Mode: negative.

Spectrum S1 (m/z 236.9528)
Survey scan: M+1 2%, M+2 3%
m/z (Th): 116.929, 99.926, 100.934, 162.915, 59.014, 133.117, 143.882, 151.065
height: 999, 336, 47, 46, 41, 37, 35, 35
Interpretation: Likely inorganic or metal-containing ion. A better scan would help confirm this. Observed at 1098 s. Collision energy 77.

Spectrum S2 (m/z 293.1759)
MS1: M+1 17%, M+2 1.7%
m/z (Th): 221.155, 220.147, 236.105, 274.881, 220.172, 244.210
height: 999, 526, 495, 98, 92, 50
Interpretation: Candidate ion formulas, none certain: C17H25O4- (74% of fragment height). Observed at 1099 s. Collision energy 77.

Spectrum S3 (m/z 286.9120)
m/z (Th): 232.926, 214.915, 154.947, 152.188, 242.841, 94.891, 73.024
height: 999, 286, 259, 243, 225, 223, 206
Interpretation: Likely inorganic or metal-containing ion. A better scan would help confirm this. Observed at 1099 s. Collision energy 77.

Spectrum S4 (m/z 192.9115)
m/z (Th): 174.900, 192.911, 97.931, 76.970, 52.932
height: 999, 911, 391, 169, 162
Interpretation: Likely inorganic or metal-containing ion. A better scan would help confirm this. Observed at 1099 s. Collision energy 77.

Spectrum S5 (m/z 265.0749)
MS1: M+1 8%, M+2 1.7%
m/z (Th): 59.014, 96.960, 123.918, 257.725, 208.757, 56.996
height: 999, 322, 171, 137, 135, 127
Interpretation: The ion is C10H17O6S-. A better scan would help confirm this. Observed at 1099 s. Collision energy 77.
Peak assignments: m/z 96.960 HO4S-; m/z 59.014 C2H3O2-

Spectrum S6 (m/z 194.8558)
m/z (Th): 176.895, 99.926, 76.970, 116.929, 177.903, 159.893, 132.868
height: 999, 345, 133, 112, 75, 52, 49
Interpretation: Likely inorganic or metal-containing ion. The spectrum may be mixed. Observed at 1099 s. Collision energy 77.

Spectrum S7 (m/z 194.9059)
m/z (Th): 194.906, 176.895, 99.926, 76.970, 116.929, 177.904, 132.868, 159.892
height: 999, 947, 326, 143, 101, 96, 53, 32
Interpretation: Likely inorganic or metal-containing ion. Observed at 1100 s. Collision energy 77.

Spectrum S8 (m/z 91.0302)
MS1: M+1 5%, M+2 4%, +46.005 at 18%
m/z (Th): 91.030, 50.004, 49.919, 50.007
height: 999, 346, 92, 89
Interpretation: Likely formula C5H4N2 ([M-H]-, ion C5H3N2-). Observed at 1100 s. Collision energy 77.
Possible structures for C5H4N2 [M-H]- (probability): Pyrrole-2-carbonitrile, N#Cc1ccc[nH]1 37%; 1H-pyrrole-3-carbonitrile, N#Cc1cc[nH]c1 6%; something else 57%
Peak assignments: m/z 91.030 C5H3N2- precursor; m/z 50.004 C3N- (loss of C2H3N)

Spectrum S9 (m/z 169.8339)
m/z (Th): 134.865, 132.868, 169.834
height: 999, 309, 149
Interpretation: Likely inorganic or metal-containing ion. Observed at 1100 s. Collision energy 77.

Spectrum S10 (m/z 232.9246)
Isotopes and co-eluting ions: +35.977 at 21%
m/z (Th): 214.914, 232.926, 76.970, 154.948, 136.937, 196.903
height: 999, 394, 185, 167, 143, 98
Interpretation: Likely inorganic or metal-containing ion. Observed at 1101 s. Collision energy 77.

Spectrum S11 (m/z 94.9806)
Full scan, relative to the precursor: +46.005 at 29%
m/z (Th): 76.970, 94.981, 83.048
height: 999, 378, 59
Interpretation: Likely formula CH4O3S ([M-H]-, ion CH3O3S-). A better scan would help confirm this. Observed at 1101 s. Collision energy 77.
Possible structures for CH4O3S [M-H]- (probability): Methanesulfonic acid, CS(=O)(=O)O 29%; C=S(=O)(O)O 5%; hydroxymethanesulfinic acid, O=S(O)CO 3%; something else 63%
Peak assignments: m/z 94.981 CH3O3S- precursor; m/z 76.970 CHO2S- (loss of H2O)

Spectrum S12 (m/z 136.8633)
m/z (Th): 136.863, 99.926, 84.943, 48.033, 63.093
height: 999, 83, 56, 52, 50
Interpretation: Likely inorganic or metal-containing ion. A better scan would help confirm this. The spectrum may be mixed. Observed at 1101 s. Collision energy 77.

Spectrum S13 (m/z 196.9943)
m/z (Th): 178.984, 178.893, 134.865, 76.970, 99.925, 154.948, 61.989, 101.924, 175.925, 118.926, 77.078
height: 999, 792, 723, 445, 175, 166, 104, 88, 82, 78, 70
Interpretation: Likely inorganic or metal-containing ion. The spectrum may be mixed. Observed at 1101 s. Collision energy 77.

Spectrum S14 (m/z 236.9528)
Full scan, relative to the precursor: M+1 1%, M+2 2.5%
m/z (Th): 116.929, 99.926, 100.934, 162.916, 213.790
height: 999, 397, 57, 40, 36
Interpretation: Likely inorganic or metal-containing ion. A better scan would help confirm this. Observed at 1102 s. Collision energy 77.

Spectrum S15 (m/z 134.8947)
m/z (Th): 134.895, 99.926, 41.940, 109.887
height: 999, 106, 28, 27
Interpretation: Likely inorganic or metal-containing ion. A better scan would help confirm this. The spectrum may be mixed. Observed at 1102 s. Collision energy 77.

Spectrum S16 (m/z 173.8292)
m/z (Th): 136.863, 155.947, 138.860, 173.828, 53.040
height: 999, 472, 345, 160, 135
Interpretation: Likely inorganic or metal-containing ion. Observed at 1102 s. Collision energy 77.

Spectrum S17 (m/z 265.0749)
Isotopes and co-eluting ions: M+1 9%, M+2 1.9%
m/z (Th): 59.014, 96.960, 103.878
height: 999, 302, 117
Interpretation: Tentative composition C10H17O6S-. Observed at 1102 s. Collision energy 77.
Peak assignments: m/z 96.960 HO4S-; m/z 59.014 C2H3O2-

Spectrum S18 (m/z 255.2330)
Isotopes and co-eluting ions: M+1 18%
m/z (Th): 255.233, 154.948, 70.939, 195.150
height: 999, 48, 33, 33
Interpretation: The ion is C16H31O2-. Observed at 1102 s. Collision energy 77.

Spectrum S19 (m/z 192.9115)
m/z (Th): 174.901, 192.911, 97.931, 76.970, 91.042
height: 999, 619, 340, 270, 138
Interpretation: Likely inorganic or metal-containing ion. A better scan would help confirm this. Observed at 1103 s. Collision energy 77.

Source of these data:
Organism or sample type: Escherichia coli
Acquired on: Thermo Orbitrap Exploris 240
Preparation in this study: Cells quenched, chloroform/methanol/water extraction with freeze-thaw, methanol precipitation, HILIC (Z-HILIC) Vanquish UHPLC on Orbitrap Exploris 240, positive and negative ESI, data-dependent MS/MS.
Material: bacterial cell pellet
Strain: clinical isolate
Treatment: untreated growth control
Time: 4 h
Data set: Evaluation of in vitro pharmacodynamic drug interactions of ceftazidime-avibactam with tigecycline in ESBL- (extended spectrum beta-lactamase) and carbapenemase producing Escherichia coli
